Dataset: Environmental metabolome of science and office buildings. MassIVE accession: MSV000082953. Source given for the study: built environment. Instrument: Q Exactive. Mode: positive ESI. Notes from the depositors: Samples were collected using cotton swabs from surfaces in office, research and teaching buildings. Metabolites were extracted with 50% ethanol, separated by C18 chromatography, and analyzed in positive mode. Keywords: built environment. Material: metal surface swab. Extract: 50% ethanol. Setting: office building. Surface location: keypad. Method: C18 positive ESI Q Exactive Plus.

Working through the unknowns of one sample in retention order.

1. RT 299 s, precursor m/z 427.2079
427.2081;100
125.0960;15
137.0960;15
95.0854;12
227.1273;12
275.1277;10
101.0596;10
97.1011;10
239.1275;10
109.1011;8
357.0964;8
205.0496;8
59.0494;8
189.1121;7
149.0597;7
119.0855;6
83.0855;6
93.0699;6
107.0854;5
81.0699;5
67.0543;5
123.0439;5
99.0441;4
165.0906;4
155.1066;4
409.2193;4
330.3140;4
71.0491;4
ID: By mass alone: 155.1066 C9H15O2+, 137.0960 C9H13O+, 125.0960 C8H13O+, 123.0439 C7H7O2+, 119.0855 C9H11+, 109.1011 C8H13+, 107.0854 C8H11+, 101.0596 C5H9O2+, 99.0441 C5H7O2+, 97.1011 C7H13+, 95.0854 C7H11+, 93.0699 C7H9+, 83.0855 C6H11+, 81.0699 C6H9+, 71.0491 C4H7O+, 67.0543 C5H7+, 59.0494 C3H7O+. Ranked ion formulas (unconfirmed): C18H36O9P+, score 0.13.

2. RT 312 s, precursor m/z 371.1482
371.1473;100 [C21H23O6+ precursor]
72.0444;94
177.0544;53 [C10H9O3+]
167.0701;39 [C9H11O3+]
189.0905;28 [C12H13O2+]
181.0491;25 [C9H9O4+]
217.0859;25 [C13H13O3+]
157.0647;21 [C11H9O+]
321.1116;19 [C20H17O4+ (loss of CH6O2)]
95.0855;18 [C7H11+]
149.0595;17 [C9H9O2+]
326.2320;17
137.0595;16 [C8H9O2+]
81.0698;15 [C6H9+]
109.1010;14 [C8H13+]
344.2424;14
125.0964;13 [C8H13O+]
354.2278;13
67.0543;12 [C5H7+]
73.0284;12 [C3H5O2+]
89.0596;11
167.1063;11 [C10H15O2+]
261.0901;10 [C18H13O2+]
293.1158;10
165.0545;10 [C9H9O3+]
161.0593;10 [C10H9O2+]
97.1009;9 [C7H13+]
107.0854;9 [C8H11+]
ID: Composition C21H23O6+; not identified further.

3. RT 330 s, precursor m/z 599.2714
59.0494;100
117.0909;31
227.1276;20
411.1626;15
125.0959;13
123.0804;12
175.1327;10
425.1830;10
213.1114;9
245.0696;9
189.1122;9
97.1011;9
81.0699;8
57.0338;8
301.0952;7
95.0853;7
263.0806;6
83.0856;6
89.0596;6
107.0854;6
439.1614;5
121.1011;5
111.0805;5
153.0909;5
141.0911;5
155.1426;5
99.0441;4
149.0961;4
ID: By mass alone: 125.0959 C8H13O+, 123.0804 C8H11O+, 121.1011 C9H13+, 117.0909 C6H13O2+, 111.0805 C7H11O+, 107.0854 C8H11+, 97.1011 C7H13+, 95.0853 C7H11+, 89.0596 C4H9O2+, 83.0856 C6H11+, 81.0699 C6H9+, 59.0494 C3H7O+, 57.0338 C3H5O+.

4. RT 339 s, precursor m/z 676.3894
227.1273;100 [C12H19O4+]
125.0960;49 [C8H13O+]
189.1120;40 [C9H17O4+]
163.1114;25 [C11H15O+]
97.1011;24 [C7H13+]
415.2319;24 [C21H35O8+]
453.2481;24 [C24H37O8+]
265.1429;21 [C15H21O4+]
471.2586;20 [C24H39O9+]
397.2222;19 [C21H33O7+]
259.1688;17 [C17H23O2+]
605.3315;17 [C33H49O10+ (loss of H9NO3)]
435.2377;17
89.0596;17 [C4H9O2+]
107.0854;16 [C8H11+]
81.0698;15 [C6H9+]
83.0854;14 [C6H11+]
245.1369;14
109.1011;14 [C8H13+]
623.3394;14
95.0855;14 [C7H11+]
135.1167;14 [C10H15+]
191.1060;13 [C12H15O2+]
121.1011;13 [C9H13+]
59.0493;12 [C3H7O+]
93.0699;11 [C7H9+]
67.0543;10 [C5H7+]
153.0904;10 [C9H13O2+]
ID: Ion formula probably C33H58NO13+. This ion alone may not settle the call.

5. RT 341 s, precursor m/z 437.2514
437.2511;100 [C24H37O7+ precursor]
227.1271;24 [C12H19O4+]
99.0441;19 [C5H7O2+]
125.0960;19 [C8H13O+]
109.1011;16 [C8H13+]
95.0854;14 [C7H11+]
163.1117;14 [C11H15O+]
81.0699;13 [C6H9+]
83.0855;13 [C6H11+]
107.0854;12 [C8H11+]
189.1121;12 [C9H17O4+]
67.0542;12 [C5H7+]
97.1011;12 [C7H13+]
81.0334;11 [C5H5O+]
93.0698;11 [C7H9+]
101.0596;10 [C5H9O2+]
135.1167;10 [C10H15+]
121.1011;9 [C9H13+]
193.1219;8 [C12H17O2+]
119.0855;8 [C9H11+]
69.0700;7 [C5H9+]
70.0494;7
55.0546;7 [C4H7+]
175.1118;7 [C12H15O+]
123.0804;7 [C8H11O+]
397.1502;7
109.0650;7 [C7H9O+]
145.1010;6 [C11H13+]
ID: Ion formula probably C24H37O7+. This ion alone may not settle the call.

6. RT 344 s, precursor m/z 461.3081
461.3081;100 [C22H46NaO8+ precursor]
119.0854;22 [C9H11+]
135.0803;6 [C9H11O+]
120.0888;4
107.0854;1 [C8H11+]
415.2114;1
136.0836;1
69.0335;1 [C4H5O+]
416.2142;1
129.0544;1
281.1381;1
125.0958;1
147.0651;1
81.0699;1
83.0491;1
ID: Likely formula C22H46O8 ([M+Na]+, ion C22H46NaO8+). This ion alone may not settle the call.

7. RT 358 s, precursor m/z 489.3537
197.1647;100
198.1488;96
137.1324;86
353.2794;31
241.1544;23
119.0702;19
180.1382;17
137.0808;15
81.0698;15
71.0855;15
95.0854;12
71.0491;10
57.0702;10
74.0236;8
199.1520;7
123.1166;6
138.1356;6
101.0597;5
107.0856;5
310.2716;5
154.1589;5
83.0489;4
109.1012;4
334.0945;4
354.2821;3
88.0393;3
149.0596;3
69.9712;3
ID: By mass alone: 137.1324 C10H17+, 137.0808 C5H13O4+, 123.1166 C9H15+, 119.0702 C5H11O3+, 95.0854 C7H11+, 81.0698 C6H9+, 74.0236 C2H4NO2+, 71.0855 C5H11+, 71.0491 C4H7O+, 57.0702 C4H9+. Ranked ion formulas (unconfirmed): C25H49N2O7+, score 0.20.

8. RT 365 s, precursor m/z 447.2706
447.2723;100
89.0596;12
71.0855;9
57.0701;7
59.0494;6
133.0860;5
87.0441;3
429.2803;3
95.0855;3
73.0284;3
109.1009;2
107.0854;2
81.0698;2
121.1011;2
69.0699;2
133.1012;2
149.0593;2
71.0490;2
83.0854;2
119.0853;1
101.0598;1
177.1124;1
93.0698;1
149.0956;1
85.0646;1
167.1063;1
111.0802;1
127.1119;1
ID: By mass alone: 149.0956 C10H13O+, 133.1012 C10H13+, 133.0860 C6H13O3+, 127.1119 C8H15O+, 121.1011 C9H13+, 119.0853 C9H11+, 111.0802 C7H11O+, 109.1009 C8H13+, 107.0854 C8H11+, 101.0598 C5H9O2+, 95.0855 C7H11+, 93.0698 C7H9+, 89.0596 C4H9O2+, 87.0441 C4H7O2+, 85.0646 C5H9O+, 83.0854 C6H11+, 81.0698 C6H9+, 73.0284 C3H5O2+, 71.0855 C5H11+, 71.0490 C4H7O+, 69.0699 C5H9+, 59.0494 C3H7O+, 57.0701 C4H9+. Commonly read as 133.0860 (polyethylene glycol unit), 89.0596 (polyethylene glycol unit), though other structures fit.

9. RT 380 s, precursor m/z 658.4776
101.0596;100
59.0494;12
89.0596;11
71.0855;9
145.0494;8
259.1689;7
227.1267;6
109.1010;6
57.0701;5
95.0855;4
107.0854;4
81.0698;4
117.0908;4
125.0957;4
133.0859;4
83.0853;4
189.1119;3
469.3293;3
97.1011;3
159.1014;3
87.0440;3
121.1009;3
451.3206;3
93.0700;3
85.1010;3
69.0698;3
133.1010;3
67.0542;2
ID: By mass alone: 145.0494 C6H9O4+, 109.1010 C8H13+, 101.0596 C5H9O2+, 89.0596 C4H9O2+, 71.0855 C5H11+, 59.0494 C3H7O+, 57.0701 C4H9+. Ranked ion formulas (unconfirmed): C38H64N3O6+, score 0.25.

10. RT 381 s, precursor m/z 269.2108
86.0600;100
251.2004;81 [C16H27O2+ (loss of H2O)]
95.0855;59 [C7H11+]
81.0699;56 [C6H9+]
228.2320;52
121.1011;49 [C9H13+]
125.0958;49 [C8H13O+]
113.0960;45 [C7H13O+]
57.0702;43 [C4H9+]
69.0699;43 [C5H9+]
109.1012;43 [C8H13+]
155.1062;41 [C9H15O2+]
85.1011;35 [C6H13+]
191.1794;34 [C14H23+ (loss of C2H6O3)]
71.0856;34 [C5H11+]
135.1169;32 [C10H15+]
67.0543;31 [C5H7+]
107.0853;29 [C8H11+]
97.1012;29 [C7H13+]
223.2056;28 [C15H27O+ (loss of CH2O2)]
93.0700;26 [C7H9+]
83.0856;23 [C6H11+]
123.1165;21 [C9H15+]
209.1895;21 [C14H25O+ (loss of C2H4O2)]
85.0649;20 [C5H9O+]
98.9841;20
233.1900;18 [C16H25O+ (loss of 2 H2O)]
235.2060;17
ID: Composition C16H29O3+; not identified further.

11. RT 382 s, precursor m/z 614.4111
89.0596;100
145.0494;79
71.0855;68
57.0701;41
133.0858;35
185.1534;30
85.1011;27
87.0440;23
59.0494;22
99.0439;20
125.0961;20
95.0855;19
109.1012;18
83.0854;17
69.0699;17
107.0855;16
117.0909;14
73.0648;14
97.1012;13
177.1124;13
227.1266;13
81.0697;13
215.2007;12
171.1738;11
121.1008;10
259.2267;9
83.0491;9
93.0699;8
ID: By mass alone: 171.1738 C11H23O+, 145.0494 C6H9O4+, 133.0858 C6H13O3+, 125.0961 C8H13O+, 121.1008 C9H13+, 117.0909 C6H13O2+, 109.1012 C8H13+, 107.0855 C8H11+, 99.0439 C5H7O2+, 97.1012 C7H13+, 95.0855 C7H11+, 93.0699 C7H9+, 89.0596 C4H9O2+, 87.0440 C4H7O2+, 85.1011 C6H13+, 83.0854 C6H11+, 83.0491 C5H7O+, 81.0697 C6H9+, 73.0648 C4H9O+, 71.0855 C5H11+, 69.0699 C5H9+, 59.0494 C3H7O+, 57.0701 C4H9+. Commonly read as 133.0858 (polyethylene glycol unit), 89.0596 (polyethylene glycol unit), though other structures fit.

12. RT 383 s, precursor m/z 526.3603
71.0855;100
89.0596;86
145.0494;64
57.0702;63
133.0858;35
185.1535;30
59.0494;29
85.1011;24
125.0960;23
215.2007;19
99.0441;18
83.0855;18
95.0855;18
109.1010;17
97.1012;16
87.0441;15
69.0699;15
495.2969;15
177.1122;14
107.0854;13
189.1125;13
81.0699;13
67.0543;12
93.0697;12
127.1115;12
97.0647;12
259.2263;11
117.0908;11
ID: By mass alone: 145.0494 C6H9O4+, 133.0858 C6H13O3+, 127.1115 C8H15O+, 125.0960 C8H13O+, 117.0908 C6H13O2+, 109.1010 C8H13+, 107.0854 C8H11+, 99.0441 C5H7O2+, 97.1012 C7H13+, 97.0647 C6H9O+, 95.0855 C7H11+, 93.0697 C7H9+, 89.0596 C4H9O2+, 87.0441 C4H7O2+, 85.1011 C6H13+, 83.0855 C6H11+, 81.0699 C6H9+, 71.0855 C5H11+, 69.0699 C5H9+, 67.0543 C5H7+, 59.0494 C3H7O+, 57.0702 C4H9+. Commonly read as 133.0858 (polyethylene glycol unit), 89.0596 (polyethylene glycol unit), though other structures fit.

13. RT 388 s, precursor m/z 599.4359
89.0596;100 [C4H9O2+]
71.0855;90 [C5H11+]
57.0701;64 [C4H9+]
133.0858;61 [C6H13O3+]
213.1846;31 [C13H25O2+]
59.0494;28 [C3H7O+]
177.1120;17 [C8H17O4+]
199.1691;16 [C12H23O2+]
87.0440;14 [C4H7O2+]
85.1011;10 [C6H13+]
171.1742;8 [C11H23O+]
117.0909;7 [C6H13O2+]
130.0862;7
229.2162;5 [C14H29O2+]
131.0702;5 [C6H11O3+]
95.0855;4 [C7H11+]
125.0961;4 [C8H13O+]
175.0965;4
97.1012;4
113.1323;4
371.2268;4
73.0647;3
83.0854;3
81.0698;3
107.0703;3
69.0698;3
55.0545;3
134.0893;3
ID: [M+H]+ of C30H62O11; a weak lead is CCCCCCCCCCOCCOCCOCCOCCOCCOCCOCCOCCOCCOCCO or something close to it. Class: Organooxygen compounds.
Candidates for C30H62O11 [M+H]+, with the chance of each: CCCCCCCCCCOCCOCCOCCOCCOCCOCCOCCOCCOCCOCCO 57%; CCCCCCC(CCC)OCCOCCOCCOCCOCCOCCOCCOCCOCCOCCO 3%; other 40%

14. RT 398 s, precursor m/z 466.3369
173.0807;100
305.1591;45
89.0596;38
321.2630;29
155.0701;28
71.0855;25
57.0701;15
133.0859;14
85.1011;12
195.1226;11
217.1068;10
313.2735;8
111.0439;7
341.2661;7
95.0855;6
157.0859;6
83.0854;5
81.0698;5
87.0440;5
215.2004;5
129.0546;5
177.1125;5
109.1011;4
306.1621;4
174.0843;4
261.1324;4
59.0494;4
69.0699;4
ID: Ranked ion formulas (unconfirmed): C23H48NO8+, score 0.60. Top candidate: [M+NH4]+ of C23H44O8. Assuming C23H48NO8+: assigned ions: 321.2630 C17H37O5+, 313.2735 C19H37O3+, 217.1068 C10H17O5+, 215.2004 C13H27O2+, 195.1226 C8H19O5+, 177.1125 C8H17O4+, 173.0807 C8H13O4+, 157.0859 C8H13O3+, 155.0701 C8H11O3+, 133.0859 C6H13O3+, 129.0546 C6H9O3+, 111.0439 C6H7O2+, 109.1011 C8H13+, 95.0855 C7H11+, 89.0596 C4H9O2+, 87.0440 C4H7O2+, 85.1011 C6H13+, 83.0854 C6H11+, 81.0698 C6H9+, 71.0855 C5H11+, 57.0701 C4H9+.

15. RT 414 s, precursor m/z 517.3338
517.3372;100 [C25H50NaO9+ precursor]
459.3288;14 [C23H48NaO7+ (loss of C2H2O2)]
227.1275;12 [C12H19O4+]
481.3529;8
245.1381;7 [C12H21O5+]
189.1120;6 [C9H17O4+]
125.0960;5 [C8H13O+]
89.0596;5 [C4H9O2+]
97.1011;5 [C7H13+]
311.2576;4 [C19H35O3+]
71.0855;4 [C5H11+]
319.1359;4 [C12H24NaO8+]
83.0855;3 [C6H11+]
57.0701;3 [C4H9+]
81.0698;3 [C6H9+]
95.0855;2 [C7H11+]
133.0857;2 [C6H13O3+]
460.3340;2
85.1011;2 [C6H13+]
121.1011;2 [C9H13+]
69.0700;2 [C5H9+]
107.0855;2 [C8H11+]
109.1011;2 [C8H13+]
87.0440;2 [C4H7O2+]
67.0543;2 [C5H7+]
93.0698;1 [C7H9+]
275.1102;1 [C10H20NaO7+]
482.3529;1
ID: Likely formula C25H50O9 ([M+Na]+, ion C25H50NaO9+). This ion alone may not settle the call.

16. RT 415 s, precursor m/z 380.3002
87.0440;100 [C4H7O2+]
71.0855;76 [C5H11+]
85.1011;57 [C6H13+]
57.0701;56 [C4H9+]
89.0596;28 [C4H9O2+]
195.1226;19 [C8H19O5+]
59.0494;16 [C3H7O+]
133.0858;14 [C6H13O3+]
363.3107;13
103.0389;11 [C4H7O3+]
339.1573;10
199.2055;8 [C13H27O+]
99.1167;8 [C7H15+]
142.9383;6
141.1638;5 [C10H21+]
107.0703;4 [C4H11O3+]
363.2724;4
229.2173;4
103.0755;4
117.0910;3
177.1123;3
147.0653;3
81.0699;3
171.1745;3
83.0856;3
95.0857;3
72.0889;3
163.0964;3
ID: Likely formula C19H38O6 ([M+NH4]+, ion C19H42NO6+).

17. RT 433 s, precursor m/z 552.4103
215.1276;100 [C11H19O4+]
71.0855;23 [C5H11+]
89.0596;17 [C4H9O2+]
57.0701;15 [C4H9+]
391.2321;15
85.1011;10 [C6H13+]
259.1537;9 [C13H23O5+]
133.0858;7 [C6H13O3+]
199.1328;6 [C11H19O3+]
303.1798;6 [C15H27O6+]
216.1310;6
347.2061;5
125.0960;5 [C8H13O+]
197.1170;4 [C11H17O3+]
59.0494;4 [C3H7O+]
97.1011;4
177.1120;3
385.2947;2
83.0854;2
189.1120;2
103.0389;2
99.0437;2
69.0699;2
341.2679;2
171.1741;2
87.0439;2
107.0854;2
73.0647;1
ID: Ion formula probably C28H58NO9+. This spectrum alone may not be enough to confirm it.

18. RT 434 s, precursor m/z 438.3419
71.0855;100 [C5H11+]
57.0701;79 [C4H9+]
85.1011;72 [C6H13+]
89.0596;55 [C4H9O2+]
133.0858;38 [C6H13O3+]
421.3528;30
239.1487;29 [C10H23O6+]
59.0494;23 [C3H7O+]
103.0389;17 [C4H7O3+]
101.0596;10 [C5H9O2+]
199.2056;9 [C13H27O+]
99.1167;9 [C7H15+]
177.1119;9 [C8H17O4+]
117.0909;8 [C6H13O2+]
87.0440;7 [C4H7O2+]
257.2470;7 [C16H33O2+]
422.3568;5
69.0698;5 [C5H9+]
279.2312;5
147.0650;5 [C6H11O4+]
95.0854;5 [C7H11+]
83.0854;5 [C6H11+]
81.0698;4 [C6H9+]
205.1067;4 [C9H17O5+]
141.1639;4 [C10H21+]
183.1380;4 [C11H19O2+]
113.1324;4 [C8H17+]
72.0888;4
ID: Likely formula C22H44O7 ([M+NH4]+, ion C22H48NO7+).

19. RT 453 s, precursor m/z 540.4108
71.0855;100 [C5H11+]
85.1011;88 [C6H13+]
57.0701;78 [C4H9+]
87.0440;52 [C4H7O2+]
59.0494;38 [C3H7O+]
103.0389;32 [C4H7O3+]
89.0596;22 [C4H9O2+]
257.2473;20 [C16H33O2+]
199.2055;16 [C13H27O+]
117.0909;13 [C6H13O2+]
133.0858;13 [C6H13O3+]
99.1168;10 [C7H15+]
141.1637;8 [C10H21+]
540.4077;7 [C27H58NO9+ precursor]
163.0963;6 [C7H15O4+]
191.0914;5 [C8H15O5+]
177.1120;5 [C8H17O4+]
83.0855;5 [C6H11+]
227.1275;4 [C12H19O4+]
209.1014;4 [C8H17O6+]
97.1011;4
267.1440;4
325.1842;4
101.0959;4
81.0699;3
86.1045;3
95.0853;3
327.2011;3
ID: Ion formula probably C27H58NO9+.
